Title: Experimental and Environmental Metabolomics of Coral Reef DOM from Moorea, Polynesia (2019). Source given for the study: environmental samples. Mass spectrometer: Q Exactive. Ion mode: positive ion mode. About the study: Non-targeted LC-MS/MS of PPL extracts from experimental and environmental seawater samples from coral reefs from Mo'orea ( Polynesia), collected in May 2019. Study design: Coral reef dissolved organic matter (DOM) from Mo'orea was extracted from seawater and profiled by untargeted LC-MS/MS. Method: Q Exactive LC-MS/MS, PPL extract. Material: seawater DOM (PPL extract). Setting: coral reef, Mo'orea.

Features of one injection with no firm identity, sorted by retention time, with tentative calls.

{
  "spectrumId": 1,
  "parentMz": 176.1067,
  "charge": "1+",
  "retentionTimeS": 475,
  "peakList": {"94.0651": [5, "C6H8N+ (loss of C5H6O)"], "105.0700": [6, "C8H9+ (loss of C3H5NO)"], "114.8572": 4, "120.0810": [11, "C8H10N+ (loss of C3H4O)"], "120.0892": 7, "122.0603": [8, "C7H8NO+ (loss of C4H6)"], "134.1051": 7, "148.0757": [10, "C9H10NO+ (loss of C2H4)"], "148.1117": [5, "C10H14N+ (loss of CO)"], "176.1064": [100, "precursor"]}
}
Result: Tentative composition C11H14NO+. A better scan would help confirm this.

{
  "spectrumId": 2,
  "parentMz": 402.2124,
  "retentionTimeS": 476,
  "peakList": {"107.0856": [36, "C8H11+"], "229.1226": 100, "275.1291": [43, "C16H19O4+ (loss of C3H13NO4)"], "289.1449": 39, "307.1551": [46, "C17H23O5+ (loss of C2H9NO3)"], "321.1712": 39, "335.1501": [55, "C18H23O6+ (loss of CH9NO2)"], "335.1873": 39, "353.1609": [54, "C18H25O7+ (loss of CH7NO)"], "367.1760": [52, "C19H27O7+ (loss of H2O + NH3)"]}
}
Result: The ion is C19H32NO8+. A better scan would help confirm this.

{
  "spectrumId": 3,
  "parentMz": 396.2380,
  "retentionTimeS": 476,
  "peakList": {"135.1170": [87, "C10H15+"], "153.1276": [83, "C10H17O+"], "215.1640": [99, "C12H23O3+ (loss of C9H11NO3)"], "315.1960": [55, "C20H27O3+ (loss of CH7NO3)"], "333.1701": [69, "C19H25O5+ (loss of C2H9NO)"], "343.1911": [72, "C21H27O4+ (loss of 2 H2O + NH3)"], "361.1646": 100, "361.2017": [96, "C21H29O5+ (loss of H2O + NH3)"], "379.1751": 95, "379.2134": 52}
}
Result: C21H34NO6+; most likely C21H30O6 as [M+NH4]+. No structure assigned.

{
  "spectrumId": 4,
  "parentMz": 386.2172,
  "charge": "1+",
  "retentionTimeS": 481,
  "peakList": {"164.1071": [11, "C10H14NO+"], "192.1384": [14, "C12H18NO+ (loss of C7H14O6)"], "193.1418": 26, "194.1448": 27, "206.1542": [69, "C13H20NO+ (loss of C6H12O6)"], "224.1649": [100, "C13H22NO2+ (loss of C6H10O5)"], "319.1545": [12, "C18H23O5+ (loss of CH9NO2)"], "333.1698": [10, "C19H25O5+ (loss of 2 H2O + NH3)"], "337.1653": [12, "C18H25O6+ (loss of CH7NO)"], "351.1807": [18, "C19H27O6+ (loss of H2O + NH3)"]}
}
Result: C19H32NO7+; most likely C19H31NO7 as [M+H]+. No structure assigned. A better scan would help confirm this.

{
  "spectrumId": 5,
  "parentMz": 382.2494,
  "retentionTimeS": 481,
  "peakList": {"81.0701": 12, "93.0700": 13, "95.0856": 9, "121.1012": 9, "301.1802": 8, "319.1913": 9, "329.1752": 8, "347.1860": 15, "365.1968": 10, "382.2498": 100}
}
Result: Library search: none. Formula: undetermined. Fragments with one fitting formula: 121.1012 C9H13+, 95.0856 C7H11+, 93.0700 C7H9+, 81.0701 C6H9+.

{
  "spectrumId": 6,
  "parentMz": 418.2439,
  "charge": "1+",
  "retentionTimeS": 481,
  "peakList": {"103.0391": [5, "C4H7O3+"], "164.1072": [5, "C10H14NO+"], "192.1385": [4, "C12H18NO+"], "195.1381": [5, "C12H19O2+"], "206.1542": [44, "C13H20NO+"], "224.1648": [100, "C13H22NO2+ (loss of C7H14O6)"], "238.1805": [14, "C14H24NO2+ (loss of C6H12O6)"], "294.1704": 11, "326.1967": [6, "C17H28NO5+ (loss of C3H8O3)"]}
}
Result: Tentative composition C20H36NO8+.

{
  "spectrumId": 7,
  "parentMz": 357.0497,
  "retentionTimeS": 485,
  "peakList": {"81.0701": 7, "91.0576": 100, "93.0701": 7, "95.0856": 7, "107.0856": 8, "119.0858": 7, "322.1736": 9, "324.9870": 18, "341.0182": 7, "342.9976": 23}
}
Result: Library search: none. Formula candidates: C15H18ClN2O2S2+, score 0.84; C12H13N4O7S+, score 0.09. If right, neutral C15H17ClN2O2S2, [M+H]+. Under C15H18ClN2O2S2+: main product ions: 341.0182 C14H14ClN2O2S2+, 119.0858 C9H11+, 107.0856 C8H11+, 95.0856 C7H11+, 93.0701 C7H9+, 91.0576 C4H11S+, 81.0701 C6H9+.

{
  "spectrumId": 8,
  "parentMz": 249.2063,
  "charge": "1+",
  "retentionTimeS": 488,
  "peakList": {"107.0856": [24, "C8H11+ (loss of C5H18O4)"], "115.1119": [45, "C7H15O+ (loss of C6H14O3)"], "117.0911": [100, "C6H13O2+ (loss of C7H16O2)"], "119.0856": [24, "C9H11+ (loss of C4H18O4)"], "121.1013": [16, "C9H13+ (loss of C4H16O4)"], "122.1091": 25, "173.1538": [17, "C10H21O2+ (loss of C3H8O2)"], "189.1276": 18, "203.1432": 18, "231.1380": 27}
}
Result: C13H29O4+; most likely C13H28O4 as [M+H]+. No structure assigned. A better scan would help confirm this.

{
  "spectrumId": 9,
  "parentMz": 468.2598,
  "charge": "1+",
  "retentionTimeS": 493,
  "peakList": {"95.0857": [52, "C7H11+"], "107.0856": [65, "C8H11+"], "109.0649": [49, "C7H9O+"], "133.1013": [54, "C10H13+"], "158.1542": [50, "C9H20NO+"], "355.1912": [52, "C22H27O4+ (loss of C2H11NO4)"], "387.2173": [69, "C23H31O5+ (loss of CH7NO3)"], "401.1997": 54, "415.2115": [75, "C24H31O6+ (loss of 2 H2O + NH3)"], "433.2298": 100}
}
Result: The ion is C24H38NO8+.

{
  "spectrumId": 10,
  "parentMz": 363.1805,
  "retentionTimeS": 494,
  "peakList": {"107.0856": [41, "C8H11+"], "119.0856": [43, "C9H11+"], "133.1013": [43, "C10H13+"], "145.1013": [41, "C11H13+"], "271.1698": [42, "C18H23O2+ (loss of C2H4O4)"], "285.1491": [43, "C18H21O3+ (loss of C2H6O3)"], "299.1647": [51, "C19H23O3+ (loss of CH2O2 + H2O)"], "345.1699": [77, "C20H25O5+ (loss of H2O)"], "345.2071": 46, "363.1799": [100, "precursor"]}
}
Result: C20H27O6+; most likely C20H26O6 as [M+H]+. No structure assigned.

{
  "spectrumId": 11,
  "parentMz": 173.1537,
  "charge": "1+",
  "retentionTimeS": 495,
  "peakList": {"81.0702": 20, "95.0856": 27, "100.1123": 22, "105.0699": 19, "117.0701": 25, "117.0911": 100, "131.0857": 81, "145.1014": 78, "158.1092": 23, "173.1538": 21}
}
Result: C10H21O2+; most likely C10H20O2 as [M+H]+. No structure assigned.

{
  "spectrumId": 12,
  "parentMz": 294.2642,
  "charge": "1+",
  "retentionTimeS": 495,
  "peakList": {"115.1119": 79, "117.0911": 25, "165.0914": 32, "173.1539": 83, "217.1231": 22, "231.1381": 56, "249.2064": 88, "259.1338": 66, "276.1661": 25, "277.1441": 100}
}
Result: C15H36NO4+; most likely C15H32O4 as [M+NH4]+. No structure assigned.

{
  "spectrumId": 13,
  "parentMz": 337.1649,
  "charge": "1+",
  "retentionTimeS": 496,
  "peakList": {"83.0493": [73, "C5H7O+"], "95.0856": [67, "C7H11+"], "107.0856": [76, "C8H11+"], "109.0649": [65, "C7H9O+"], "109.1013": [66, "C8H13+"], "119.0856": [60, "C9H11+"], "121.1012": [67, "C9H13+"], "301.1800": 72, "319.1906": 86, "337.1649": [100, "precursor"]}
}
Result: C18H25O6+; most likely C18H24O6 as [M+H]+. No structure assigned.

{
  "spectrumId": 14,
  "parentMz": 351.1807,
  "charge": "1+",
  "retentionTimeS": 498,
  "peakList": {"95.0856": [39, "C7H11+"], "107.0856": [52, "C8H11+"], "145.1012": [49, "C11H13+"], "273.1488": [38, "C17H21O3+ (loss of C2H6O3)"], "283.1693": 99, "301.1803": 100, "315.1960": 45, "333.1697": [48, "C19H25O5+ (loss of H2O)"], "333.2067": 97, "351.1794": [46, "precursor"]}
}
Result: The ion is C19H27O6+.

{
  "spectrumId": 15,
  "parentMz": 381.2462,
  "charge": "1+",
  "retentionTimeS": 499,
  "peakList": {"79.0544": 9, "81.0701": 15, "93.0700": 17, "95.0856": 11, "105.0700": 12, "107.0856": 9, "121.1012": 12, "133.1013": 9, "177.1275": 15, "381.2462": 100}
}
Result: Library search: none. Formula candidates: C22H37O3S+, score 0.54. Under C22H37O3S+: fragment formulas: 177.1275 C12H17O+, 133.1013 C10H13+, 121.1012 C9H13+, 107.0856 C8H11+, 105.0700 C8H9+, 95.0856 C7H11+, 93.0700 C7H9+, 81.0701 C6H9+, 79.0544 C6H7+.
